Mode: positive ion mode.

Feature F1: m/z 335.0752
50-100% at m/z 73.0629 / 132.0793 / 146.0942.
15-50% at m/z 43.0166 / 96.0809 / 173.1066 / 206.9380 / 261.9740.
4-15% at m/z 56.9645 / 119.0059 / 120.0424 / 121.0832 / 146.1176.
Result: Low-mass fragments fit 96.0809 C6H10N+, 43.0166 C2H3O+. Formula: undetermined. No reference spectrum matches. RT 2.8 min.

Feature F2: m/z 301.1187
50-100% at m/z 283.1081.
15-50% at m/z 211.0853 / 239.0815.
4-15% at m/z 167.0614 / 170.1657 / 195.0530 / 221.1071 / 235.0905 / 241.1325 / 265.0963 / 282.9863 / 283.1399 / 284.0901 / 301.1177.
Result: Tentatively 3,4,5-trihydroxy-1-(9H-pyrido[3,4-b]indol-1-yl)pentan-1-one, O=C(CC(O)C(O)CO)c1nccc2c1[nH]c1ccccc12 (C16H16N2O4, [M+H]+). Class: Harmala alkaloids. Confidence 0.60. RT 2.8 min.
Structure candidates for C16H16N2O4 [M+H]+, most likely first: 3,4,5-trihydroxy-1-(9H-pyrido[3,4-b]indol-1-yl)pentan-1-one, O=C(CC(O)C(O)CO)c1nccc2c1[nH]c1ccccc12: 60% | 3,4,5-trihydroxy-2-(9H-pyrido[3,4-b]indol-1-yl)pentanal, O=CC(c1nccc2c1[nH]c1ccccc12)C(O)C(O)CO: 3% | something else: 37%
Peak formulas, by exact mass: 301.1177 C16H17N2O4+ (precursor) | 284.0901 C16H14NO4+ (loss of NH3) | 283.1081 C16H15N2O3+ (loss of H2O) | 265.0963 C16H13N2O2+ (loss of 2 H2O) | 239.0815 C14H11N2O2+ (loss of C2H6O2) | 221.1071 C15H13N2+ (loss of CH4O4) | 211.0853 C13H11N2O+ (loss of C3H6O3)

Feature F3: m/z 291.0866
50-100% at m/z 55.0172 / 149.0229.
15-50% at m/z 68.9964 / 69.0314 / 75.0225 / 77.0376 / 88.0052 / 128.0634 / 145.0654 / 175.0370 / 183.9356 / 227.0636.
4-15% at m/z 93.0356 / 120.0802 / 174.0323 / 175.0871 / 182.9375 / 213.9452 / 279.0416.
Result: Ion formula probably C15H15O6+. Confidence 0.65. RT 2.8 min.
Peak formulas, by exact mass: 175.0370 C10H7O3+ (loss of C5H8O3) | 149.0229 C8H5O3+ (loss of C7H10O3) | 145.0654 C10H9O+ (loss of C5H6O5) | 77.0376 C6H5+ | 68.9964 C3HO2+ | 55.0172 C3H3O+

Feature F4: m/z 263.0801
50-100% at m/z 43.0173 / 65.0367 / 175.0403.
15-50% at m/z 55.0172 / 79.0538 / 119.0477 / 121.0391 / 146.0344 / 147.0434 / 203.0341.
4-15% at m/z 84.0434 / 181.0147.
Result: Low-mass fragments fit 79.0538 C6H7+, 55.0172 C3H3O+, 43.0173 C2H3O+. Formula: undetermined. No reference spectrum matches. RT 2.8 min.

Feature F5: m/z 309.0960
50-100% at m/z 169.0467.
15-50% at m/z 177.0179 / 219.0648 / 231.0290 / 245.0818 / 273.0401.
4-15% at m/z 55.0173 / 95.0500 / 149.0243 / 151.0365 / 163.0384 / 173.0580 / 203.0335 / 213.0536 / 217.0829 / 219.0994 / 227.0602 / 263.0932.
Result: Ion formula probably C13H18NaO7+. A better scan would help confirm this. Confidence 0.72. RT 2.8 min.
Peak formulas, by exact mass: 219.0648 C12H11O4+ (loss of CH7NaO3) | 217.0829 C11H14NaO3+ (loss of C2H4O4) | 213.0536 C13H9O3+ (loss of H9NaO4) | 203.0335 C11H7O4+ (loss of C2H11NaO3) | 173.0580 C11H9O2+ (loss of C2H9NaO5) | 169.0467 C6H10NaO4+ (loss of C7H8O3) | 163.0384 C9H7O3+ (loss of C4H11NaO4) | 151.0365 C6H8NaO3+ (loss of C7H10O4) | 55.0173 C3H3O+

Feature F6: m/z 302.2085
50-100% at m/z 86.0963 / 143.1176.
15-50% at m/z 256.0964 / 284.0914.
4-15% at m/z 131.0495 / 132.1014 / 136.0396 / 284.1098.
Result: Ion formula probably C14H28N3O4+. Confidence 0.57. RT 2.8 min.
Structure candidates for C14H27N3O4 [M+H]+, most likely first: Gly-Ile-Ile, CCC(C)C(NC(=O)C(NC(=O)CN)C(C)CC)C(=O)O: 10% | CC(C)CC(N)C(=O)NCC(=O)NC(CC(C)C)C(=O)O: 8% | Gly-Leu-Leu, CC(C)CC(NC(=O)C(CC(C)C)NC(=O)CN)C(=O)O: 8% | Ile-Gly-Ile, CCC(C)C(N)C(=O)NCC(=O)NC(C(=O)O)C(C)CC: 6% | Gly-Leu-Ile, CCC(C)C(NC(=O)C(CC(C)C)NC(=O)CN)C(=O)O: 6% | something else: 62%
Peak formulas, by exact mass: 143.1176 C7H15N2O+ (loss of C7H13NO3) | 136.0396 C7H6NO2+ (loss of C7H22N2O2) | 132.1014 C6H14NO2+ (loss of C8H14N2O2) | 131.0495 C9H7O+ (loss of C5H21N3O3) | 86.0963 C5H12N+

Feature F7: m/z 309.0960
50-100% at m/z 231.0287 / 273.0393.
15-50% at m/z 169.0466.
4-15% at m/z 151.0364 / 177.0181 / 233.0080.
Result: Ion formula probably C13H18NaO7+. A better scan would help confirm this. Much of the strong signal is not assigned to this ion. RT 2.8 min.

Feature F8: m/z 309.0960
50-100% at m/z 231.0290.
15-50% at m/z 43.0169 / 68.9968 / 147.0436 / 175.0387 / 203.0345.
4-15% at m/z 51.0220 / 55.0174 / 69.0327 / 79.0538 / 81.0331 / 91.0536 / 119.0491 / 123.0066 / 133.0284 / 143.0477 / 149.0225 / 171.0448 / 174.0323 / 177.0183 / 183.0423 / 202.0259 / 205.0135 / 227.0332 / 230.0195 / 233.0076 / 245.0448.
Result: Ion formula probably C13H18NaO7+. A better scan would help confirm this. RT 2.8 min.

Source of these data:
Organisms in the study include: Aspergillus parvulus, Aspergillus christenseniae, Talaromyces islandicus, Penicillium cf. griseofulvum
Instrument: 6545 Q-TOF LC/MS
Study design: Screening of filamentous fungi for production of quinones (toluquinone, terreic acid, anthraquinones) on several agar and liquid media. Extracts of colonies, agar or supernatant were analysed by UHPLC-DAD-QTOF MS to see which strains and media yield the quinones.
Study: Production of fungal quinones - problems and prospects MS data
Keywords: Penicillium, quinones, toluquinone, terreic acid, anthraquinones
